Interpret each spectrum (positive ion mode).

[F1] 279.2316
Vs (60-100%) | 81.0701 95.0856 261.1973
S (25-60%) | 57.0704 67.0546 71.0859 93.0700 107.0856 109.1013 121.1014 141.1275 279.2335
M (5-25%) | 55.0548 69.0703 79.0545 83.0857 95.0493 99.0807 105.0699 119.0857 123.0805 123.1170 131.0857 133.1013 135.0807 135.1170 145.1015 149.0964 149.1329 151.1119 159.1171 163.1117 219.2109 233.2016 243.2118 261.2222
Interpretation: Composition C18H31O2+; not identified further. Class: Fatty Acyls. Confidence 1.00. Eluted at 5.4 min.
Annotated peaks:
m/z 55.0548 C4H7+
m/z 57.0704 C4H9+
m/z 67.0546 C5H7+
m/z 69.0703 C5H9+
m/z 71.0859 C5H11+
m/z 79.0545 C6H7+
m/z 81.0701 C6H9+
m/z 83.0857 C6H11+
m/z 93.0700 C7H9+
m/z 95.0493 C6H7O+
m/z 95.0856 C7H11+
m/z 99.0807 C6H11O+
m/z 105.0699 C8H9+
m/z 107.0856 C8H11+
m/z 109.1013 C8H13+
m/z 119.0857 C9H11+
m/z 123.0805 C8H11O+
m/z 123.1170 C9H15+
m/z 131.0857 C10H11+
m/z 135.0807 C9H11O+
m/z 135.1170 C10H15+
m/z 141.1275 C9H17O+
m/z 145.1015 C11H13+
m/z 149.0964 C10H13O+
m/z 149.1329 C11H17+
m/z 151.1119 C10H15O+
m/z 163.1117 C11H15O+
m/z 219.2109 C16H27+
m/z 243.2118 C18H27+
m/z 261.2222 C18H29O+
m/z 279.2335 precursor

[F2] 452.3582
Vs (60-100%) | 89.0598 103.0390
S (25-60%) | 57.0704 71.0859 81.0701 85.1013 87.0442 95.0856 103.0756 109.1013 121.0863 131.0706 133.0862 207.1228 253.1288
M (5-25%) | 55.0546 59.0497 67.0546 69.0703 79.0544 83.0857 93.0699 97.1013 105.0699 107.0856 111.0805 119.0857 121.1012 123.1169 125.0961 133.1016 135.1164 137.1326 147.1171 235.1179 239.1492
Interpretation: Best ion formula, uncertain: C23H50NO7+. Confidence 0.59. Eluted at 7.5 min.
Annotated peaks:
m/z 55.0546 C4H7+
m/z 57.0704 C4H9+
m/z 59.0497 C3H7O+
m/z 67.0546 C5H7+
m/z 69.0703 C5H9+
m/z 71.0859 C5H11+
m/z 79.0544 C6H7+
m/z 81.0701 C6H9+
m/z 83.0857 C6H11+
m/z 85.1013 C6H13+
m/z 87.0442 C4H7O2+
m/z 89.0598 C4H9O2+
m/z 93.0699 C7H9+
m/z 95.0856 C7H11+
m/z 97.1013 C7H13+
m/z 103.0390 C4H7O3+
m/z 103.0756 C5H11O2+
m/z 105.0699 C8H9+
m/z 107.0856 C8H11+
m/z 109.1013 C8H13+
m/z 111.0805 C7H11O+
m/z 119.0857 C9H11+
m/z 123.1169 C9H15+
m/z 131.0706 C6H11O3+
m/z 135.1164 C10H15+
m/z 137.1326 C10H17+
m/z 147.1171 C11H15+
m/z 207.1228 C9H19O5+
m/z 235.1179 C10H19O6+
m/z 239.1492 C10H23O6+
m/z 253.1288 C10H21O7+
Structure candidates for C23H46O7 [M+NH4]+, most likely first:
CCCCCCCCCCCCCOC(=O)COCCOCCOCCOCCO (0.10)
CCCCCCCCCCCCCOCCOCCOCCOCCOCC(=O)O (0.06)
C=CCCCCCCCCCOCCOCCOCCOCCOCCOCCO (0.04)
something else (0.80)

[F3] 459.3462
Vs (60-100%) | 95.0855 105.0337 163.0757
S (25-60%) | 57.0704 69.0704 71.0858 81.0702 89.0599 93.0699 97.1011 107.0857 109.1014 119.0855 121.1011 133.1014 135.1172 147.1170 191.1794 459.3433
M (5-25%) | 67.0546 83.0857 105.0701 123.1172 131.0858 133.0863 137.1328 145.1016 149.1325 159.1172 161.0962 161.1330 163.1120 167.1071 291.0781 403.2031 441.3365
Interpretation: Ion C29H47O4+, likely [M+H]+ of C29H46O4; structure open. Confidence 0.79. Eluted at 6.4 min.
Annotated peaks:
m/z 57.0704 C4H9+
m/z 67.0546 C5H7+
m/z 69.0704 C5H9+
m/z 71.0858 C5H11+
m/z 81.0702 C6H9+
m/z 83.0857 C6H11+
m/z 93.0699 C7H9+
m/z 95.0855 C7H11+
m/z 97.1011 C7H13+
m/z 105.0337 C7H5O+
m/z 105.0701 C8H9+
m/z 107.0857 C8H11+
m/z 109.1014 C8H13+
m/z 119.0855 C9H11+
m/z 123.1172 C9H15+
m/z 131.0858 C10H11+
m/z 135.1172 C10H15+
m/z 137.1328 C10H17+
m/z 145.1016 C11H13+
m/z 147.1170 C11H15+
m/z 149.1325 C11H17+
m/z 159.1172 C12H15+
m/z 161.0962 C11H13O+
m/z 161.1330 C12H17+
m/z 163.0757 C10H11O2+
m/z 163.1120 C11H15O+
m/z 167.1071 C10H15O2+
m/z 191.1794 C14H23+
m/z 441.3365 C29H45O3+
m/z 459.3433 precursor

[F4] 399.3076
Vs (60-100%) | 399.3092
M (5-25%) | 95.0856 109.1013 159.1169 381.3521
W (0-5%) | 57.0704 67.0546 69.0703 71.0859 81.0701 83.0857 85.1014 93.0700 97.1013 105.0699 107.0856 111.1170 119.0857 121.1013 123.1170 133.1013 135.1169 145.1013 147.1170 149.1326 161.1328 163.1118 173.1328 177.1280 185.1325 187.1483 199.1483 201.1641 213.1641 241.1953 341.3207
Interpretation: Composition C21H44NaO5+; not identified further. Class: Organooxygen compounds. This ion alone may not settle the call. Confidence 0.98. Eluted at 7.1 min.
Annotated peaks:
m/z 57.0704 C4H9+
m/z 67.0546 C5H7+
m/z 69.0703 C5H9+
m/z 71.0859 C5H11+
m/z 81.0701 C6H9+
m/z 83.0857 C6H11+
m/z 85.1014 C6H13+
m/z 93.0700 C7H9+
m/z 95.0856 C7H11+
m/z 97.1013 C7H13+
m/z 105.0699 C8H9+
m/z 107.0856 C8H11+
m/z 109.1013 C8H13+
m/z 111.1170 C8H15+
m/z 119.0857 C9H11+
m/z 123.1170 C9H15+
m/z 135.1169 C10H15+
m/z 145.1013 C11H13+
m/z 147.1170 C11H15+
m/z 149.1326 C11H17+
m/z 159.1169 C12H15+
m/z 161.1328 C12H17+
m/z 163.1118 C11H15O+
m/z 173.1328 C13H17+
m/z 177.1280 C12H17O+
m/z 187.1483 C14H19+
m/z 201.1641 C15H21+
m/z 399.3092 precursor

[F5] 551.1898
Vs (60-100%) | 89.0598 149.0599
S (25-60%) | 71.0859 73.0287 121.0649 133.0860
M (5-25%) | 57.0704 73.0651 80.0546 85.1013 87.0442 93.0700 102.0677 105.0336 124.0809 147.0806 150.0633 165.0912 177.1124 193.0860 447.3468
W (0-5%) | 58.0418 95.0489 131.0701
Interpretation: Best ion formula, uncertain: C30H31O10+. This ion alone may not settle the call. Confidence 0.89. Eluted at 6.5 min.
Annotated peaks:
m/z 57.0704 C4H9+
m/z 71.0859 C5H11+
m/z 73.0287 C3H5O2+
m/z 73.0651 C4H9O+
m/z 85.1013 C6H13+
m/z 87.0442 C4H7O2+
m/z 89.0598 C4H9O2+
m/z 93.0700 C7H9+
m/z 95.0489 C6H7O+
m/z 105.0336 C7H5O+
m/z 121.0649 C8H9O+
m/z 131.0701 C6H11O3+
m/z 147.0806 C10H11O+
m/z 149.0599 C9H9O2+
m/z 165.0912 C10H13O2+
m/z 177.1124 C8H17O4+
m/z 193.0860 C11H13O3+

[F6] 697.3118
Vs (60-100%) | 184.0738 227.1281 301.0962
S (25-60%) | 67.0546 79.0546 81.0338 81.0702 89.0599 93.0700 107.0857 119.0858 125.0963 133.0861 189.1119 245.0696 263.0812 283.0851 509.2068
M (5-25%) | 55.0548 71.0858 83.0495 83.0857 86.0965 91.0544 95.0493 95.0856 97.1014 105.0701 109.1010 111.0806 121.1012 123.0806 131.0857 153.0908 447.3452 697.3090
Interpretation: Tentative formulas, best first: C40H45N2O9+, score 0.12. Low-mass fragments fit 131.0857 C10H11+, 123.0806 C8H11O+, 119.0858 C9H11+, 111.0806 C7H11O+, 109.1010 C8H13+, 107.0857 C8H11+, 105.0701 C8H9+, 97.1014 C7H13+, 95.0856 C7H11+, 95.0493 C6H7O+, 93.0700 C7H9+, 91.0544 C7H7+, 89.0599 C4H9O2+, 86.0965 C5H12N+, 83.0857 C6H11+, 83.0495 C5H7O+, 81.0702 C6H9+, 81.0338 C5H5O+, 79.0546 C6H7+, 71.0858 C5H11+, 67.0546 C5H7+, 55.0548 C4H7+. Often a marker: 91.0544 (benzyl or tropylium), 89.0599 (polyethylene glycol unit); isomers are possible. Eluted at 5.6 min.

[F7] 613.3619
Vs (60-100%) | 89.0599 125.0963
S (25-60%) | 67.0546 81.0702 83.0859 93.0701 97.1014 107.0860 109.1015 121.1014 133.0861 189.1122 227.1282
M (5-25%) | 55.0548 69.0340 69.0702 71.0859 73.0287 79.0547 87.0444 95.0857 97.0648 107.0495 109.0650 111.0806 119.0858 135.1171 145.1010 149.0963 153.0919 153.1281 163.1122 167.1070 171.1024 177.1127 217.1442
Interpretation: Low-mass fragments fit 171.1024 C9H15O3+, 163.1122 C11H15O+, 153.1281 C10H17O+, 153.0919 C9H13O2+, 149.0963 C10H13O+, 145.1010 C11H13+, 135.1171 C10H15+, 119.0858 C9H11+, 111.0806 C7H11O+, 109.1015 C8H13+, 109.0650 C7H9O+, 107.0860 C8H11+, 107.0495 C7H7O+, 97.1014 C7H13+, 97.0648 C6H9O+, 95.0857 C7H11+, 93.0701 C7H9+, 89.0599 C4H9O2+, 87.0444 C4H7O2+, 83.0859 C6H11+, 81.0702 C6H9+, 79.0547 C6H7+, 73.0287 C3H5O2+, 71.0859 C5H11+, 69.0702 C5H9+, 69.0340 C4H5O+, 67.0546 C5H7+, 55.0548 C4H7+. Often a marker: 89.0599 (polyethylene glycol unit); isomers are possible. Eluted at 6.0 min.

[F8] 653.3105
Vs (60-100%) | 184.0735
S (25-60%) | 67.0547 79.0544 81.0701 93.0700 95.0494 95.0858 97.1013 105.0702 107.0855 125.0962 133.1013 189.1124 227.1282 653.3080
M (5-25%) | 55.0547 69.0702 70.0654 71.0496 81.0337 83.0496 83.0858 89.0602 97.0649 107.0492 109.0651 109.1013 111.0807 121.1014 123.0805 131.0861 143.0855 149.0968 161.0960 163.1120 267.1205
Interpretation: Low-mass fragments fit 163.1120 C11H15O+, 149.0968 C10H13O+, 143.0855 C11H11+, 131.0861 C10H11+, 123.0805 C8H11O+, 111.0807 C7H11O+, 109.1013 C8H13+, 109.0651 C7H9O+, 107.0855 C8H11+, 107.0492 C7H7O+, 105.0702 C8H9+, 97.1013 C7H13+, 97.0649 C6H9O+, 95.0858 C7H11+, 95.0494 C6H7O+, 93.0700 C7H9+, 89.0602 C4H9O2+, 83.0858 C6H11+, 83.0496 C5H7O+, 81.0701 C6H9+, 81.0337 C5H5O+, 79.0544 C6H7+, 71.0496 C4H7O+, 70.0654 C4H8N+, 69.0702 C5H9+, 67.0547 C5H7+, 55.0547 C4H7+. Often a marker: 89.0602 (polyethylene glycol unit), 70.0654 (proline immonium); isomers are possible. Eluted at 5.3 min.

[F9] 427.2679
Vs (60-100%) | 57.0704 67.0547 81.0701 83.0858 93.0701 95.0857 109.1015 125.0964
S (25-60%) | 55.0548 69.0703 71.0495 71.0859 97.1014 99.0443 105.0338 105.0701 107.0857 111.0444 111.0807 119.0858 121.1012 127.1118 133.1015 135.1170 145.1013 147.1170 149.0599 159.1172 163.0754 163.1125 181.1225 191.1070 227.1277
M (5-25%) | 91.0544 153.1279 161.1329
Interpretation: Tentative formulas, best first: C23H39O7+, score 0.47. Low-mass fragments fit 163.1125 C11H15O+, 161.1329 C12H17+, 159.1172 C12H15+, 153.1279 C10H17O+, 147.1170 C11H15+, 145.1013 C11H13+, 135.1170 C10H15+, 127.1118 C8H15O+, 119.0858 C9H11+, 111.0807 C7H11O+, 111.0444 C6H7O2+, 109.1015 C8H13+, 107.0857 C8H11+, 105.0701 C8H9+, 99.0443 C5H7O2+, 97.1014 C7H13+, 95.0857 C7H11+, 93.0701 C7H9+, 91.0544 C7H7+, 83.0858 C6H11+, 81.0701 C6H9+, 71.0859 C5H11+, 71.0495 C4H7O+, 69.0703 C5H9+, 67.0547 C5H7+, 57.0704 C4H9+, 55.0548 C4H7+. Often a marker: 91.0544 (benzyl or tropylium); isomers are possible. Eluted at 6.0 min.

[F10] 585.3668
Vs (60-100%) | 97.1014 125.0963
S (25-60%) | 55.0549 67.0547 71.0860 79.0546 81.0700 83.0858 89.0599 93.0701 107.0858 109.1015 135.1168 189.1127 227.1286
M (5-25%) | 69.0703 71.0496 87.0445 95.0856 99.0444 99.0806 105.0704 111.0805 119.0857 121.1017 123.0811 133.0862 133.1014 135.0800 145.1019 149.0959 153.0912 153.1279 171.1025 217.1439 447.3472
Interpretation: Tentative formulas, best first: C30H54N2O7P+, score 0.19. Low-mass fragments fit 171.1025 C9H15O3+, 153.1279 C10H17O+, 145.1019 C11H13+, 135.1168 C10H15+, 123.0811 C8H11O+, 119.0857 C9H11+, 111.0805 C7H11O+, 109.1015 C8H13+, 107.0858 C8H11+, 105.0704 C8H9+, 99.0806 C6H11O+, 99.0444 C5H7O2+, 97.1014 C7H13+, 95.0856 C7H11+, 93.0701 C7H9+, 89.0599 C4H9O2+, 87.0445 C4H7O2+, 83.0858 C6H11+, 81.0700 C6H9+, 79.0546 C6H7+, 71.0860 C5H11+, 71.0496 C4H7O+, 69.0703 C5H9+, 67.0547 C5H7+, 55.0549 C4H7+. Often a marker: 89.0599 (polyethylene glycol unit); isomers are possible. Eluted at 5.9 min.

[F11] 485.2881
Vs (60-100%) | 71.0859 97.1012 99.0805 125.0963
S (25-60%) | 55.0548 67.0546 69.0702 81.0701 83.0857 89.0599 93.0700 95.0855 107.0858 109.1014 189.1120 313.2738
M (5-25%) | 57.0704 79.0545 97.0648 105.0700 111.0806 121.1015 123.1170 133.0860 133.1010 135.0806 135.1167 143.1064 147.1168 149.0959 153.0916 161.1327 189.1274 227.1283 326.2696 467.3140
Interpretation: Tentative formulas, best first: C22H46O9P+, score 0.40; C29H41O6+, score 0.21. Low-mass fragments fit 161.1327 C12H17+, 153.0916 C9H13O2+, 147.1168 C11H15+, 135.1167 C10H15+, 135.0806 C9H11O+, 123.1170 C9H15+, 111.0806 C7H11O+, 109.1014 C8H13+, 107.0858 C8H11+, 105.0700 C8H9+, 99.0805 C6H11O+, 97.1012 C7H13+, 97.0648 C6H9O+, 95.0855 C7H11+, 93.0700 C7H9+, 89.0599 C4H9O2+, 83.0857 C6H11+, 81.0701 C6H9+, 79.0545 C6H7+, 71.0859 C5H11+, 69.0702 C5H9+, 67.0546 C5H7+, 57.0704 C4H9+, 55.0548 C4H7+. Often a marker: 89.0599 (polyethylene glycol unit); isomers are possible. Eluted at 6.4 min.

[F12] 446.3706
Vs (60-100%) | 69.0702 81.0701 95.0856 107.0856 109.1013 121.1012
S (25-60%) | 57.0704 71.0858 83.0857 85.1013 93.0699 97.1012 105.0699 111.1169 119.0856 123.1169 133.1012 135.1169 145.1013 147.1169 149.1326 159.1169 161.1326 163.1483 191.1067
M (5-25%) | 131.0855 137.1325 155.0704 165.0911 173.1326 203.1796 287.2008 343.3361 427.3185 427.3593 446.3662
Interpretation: Low-mass fragments fit 173.1326 C13H17+, 163.1483 C12H19+, 161.1326 C12H17+, 159.1169 C12H15+, 155.0704 C8H11O3+, 149.1326 C11H17+, 147.1169 C11H15+, 145.1013 C11H13+, 137.1325 C10H17+, 135.1169 C10H15+, 131.0855 C10H11+, 123.1169 C9H15+, 119.0856 C9H11+, 111.1169 C8H15+, 109.1013 C8H13+, 107.0856 C8H11+, 105.0699 C8H9+, 97.1012 C7H13+, 95.0856 C7H11+, 93.0699 C7H9+, 85.1013 C6H13+, 83.0857 C6H11+, 81.0701 C6H9+, 71.0858 C5H11+, 69.0702 C5H9+, 57.0704 C4H9+. Eluted at 7.3 min.

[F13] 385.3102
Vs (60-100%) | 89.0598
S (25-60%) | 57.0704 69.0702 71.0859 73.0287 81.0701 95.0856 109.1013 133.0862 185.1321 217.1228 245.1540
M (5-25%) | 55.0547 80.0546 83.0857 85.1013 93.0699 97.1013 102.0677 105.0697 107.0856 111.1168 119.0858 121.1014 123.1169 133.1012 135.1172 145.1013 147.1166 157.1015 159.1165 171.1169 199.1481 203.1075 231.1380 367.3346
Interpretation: Best ion formula, uncertain: C26H41O2+. This ion alone may not settle the call. Confidence 0.77. Eluted at 7.2 min.
Annotated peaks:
m/z 55.0547 C4H7+
m/z 57.0704 C4H9+
m/z 69.0702 C5H9+
m/z 71.0859 C5H11+
m/z 73.0287 C3H5O2+
m/z 81.0701 C6H9+
m/z 83.0857 C6H11+
m/z 85.1013 C6H13+
m/z 93.0699 C7H9+
m/z 95.0856 C7H11+
m/z 97.1013 C7H13+
m/z 105.0697 C8H9+
m/z 107.0856 C8H11+
m/z 109.1013 C8H13+
m/z 111.1168 C8H15+
m/z 119.0858 C9H11+
m/z 123.1169 C9H15+
m/z 135.1172 C10H15+
m/z 145.1013 C11H13+
m/z 147.1166 C11H15+
m/z 157.1015 C12H13+
m/z 159.1165 C12H15+
m/z 171.1169 C13H15+
m/z 185.1321 C14H17+
m/z 199.1481 C15H19+
m/z 203.1075 C13H15O2+
m/z 217.1228 C14H17O2+
m/z 231.1380 C15H19O2+
m/z 245.1540 C16H21O2+

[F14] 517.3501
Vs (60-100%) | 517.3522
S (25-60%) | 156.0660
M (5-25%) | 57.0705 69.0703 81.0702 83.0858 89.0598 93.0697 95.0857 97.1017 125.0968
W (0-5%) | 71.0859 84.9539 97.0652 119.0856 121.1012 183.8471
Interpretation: Best ion formula, uncertain: C29H50NaO6+. This ion alone may not settle the call. Confidence 0.68. Eluted at 7.6 min.
Annotated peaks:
m/z 57.0705 C4H9+
m/z 69.0703 C5H9+
m/z 71.0859 C5H11+
m/z 81.0702 C6H9+
m/z 83.0858 C6H11+
m/z 93.0697 C7H9+
m/z 95.0857 C7H11+
m/z 97.0652 C6H9O+
m/z 97.1017 C7H13+
m/z 119.0856 C9H11+
m/z 517.3522 precursor

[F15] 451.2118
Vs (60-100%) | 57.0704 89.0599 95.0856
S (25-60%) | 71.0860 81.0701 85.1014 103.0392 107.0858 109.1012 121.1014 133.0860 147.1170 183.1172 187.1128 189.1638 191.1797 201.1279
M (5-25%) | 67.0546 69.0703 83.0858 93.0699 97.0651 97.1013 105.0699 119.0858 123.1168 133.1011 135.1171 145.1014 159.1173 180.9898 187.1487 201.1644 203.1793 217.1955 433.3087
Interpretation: Tentative formulas, best first: C27H31O6+, score 0.86. Assuming C27H31O6+: fragments: 217.1955 C16H25+, 203.1793 C15H23+, 201.1644 C15H21+, 201.1279 C14H17O+, 191.1797 C14H23+, 189.1638 C14H21+, 187.1487 C14H19+, 187.1128 C13H15O+, 183.1172 C14H15+, 159.1173 C12H15+, 147.1170 C11H15+, 145.1014 C11H13+, 135.1171 C10H15+, 123.1168 C9H15+, 119.0858 C9H11+, 109.1012 C8H13+, 107.0858 C8H11+, 105.0699 C8H9+, 103.0392 C4H7O3+, 97.1013 C7H13+, 97.0651 C6H9O+, 95.0856 C7H11+, 93.0699 C7H9+, 85.1014 C6H13+, 83.0858 C6H11+, 81.0701 C6H9+, 71.0860 C5H11+, 69.0703 C5H9+, 67.0546 C5H7+, 57.0704 C4H9+. Eluted at 7.3 min.

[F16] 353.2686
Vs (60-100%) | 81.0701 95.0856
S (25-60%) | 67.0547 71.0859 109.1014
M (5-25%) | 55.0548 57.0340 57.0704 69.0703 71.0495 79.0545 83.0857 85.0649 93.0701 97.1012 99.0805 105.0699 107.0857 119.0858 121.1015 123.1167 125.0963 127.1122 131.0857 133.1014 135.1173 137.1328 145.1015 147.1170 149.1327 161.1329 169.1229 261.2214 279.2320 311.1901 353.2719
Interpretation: Likely the lipid MG 18:3 (C21H36O4, [M+H]+). Confidence 0.89. Eluted at 6.3 min.
Annotated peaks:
m/z 55.0548 C4H7+
m/z 57.0340 C3H5O+
m/z 57.0704 C4H9+
m/z 67.0547 C5H7+
m/z 69.0703 C5H9+
m/z 71.0495 C4H7O+
m/z 71.0859 C5H11+
m/z 79.0545 C6H7+
m/z 81.0701 C6H9+
m/z 83.0857 C6H11+
m/z 85.0649 C5H9O+
m/z 93.0701 C7H9+
m/z 95.0856 C7H11+
m/z 97.1012 C7H13+
m/z 99.0805 C6H11O+
m/z 105.0699 C8H9+
m/z 107.0857 C8H11+
m/z 109.1014 C8H13+
m/z 119.0858 C9H11+
m/z 123.1167 C9H15+
m/z 127.1122 C8H15O+
m/z 131.0857 C10H11+
m/z 135.1173 C10H15+
m/z 137.1328 C10H17+
m/z 145.1015 C11H13+
m/z 147.1170 C11H15+
m/z 149.1327 C11H17+
m/z 161.1329 C12H17+
m/z 169.1229 C10H17O2+
m/z 261.2214 C18H29O+
m/z 279.2320 C18H31O2+
m/z 353.2719 precursor

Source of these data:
Acquired on: Q Exactive
Method: C18 RP-UHPLC Q Exactive positive
Run type: blank
Data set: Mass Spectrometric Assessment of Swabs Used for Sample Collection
Keywords: Swab, metabolomics, GNPS, feces
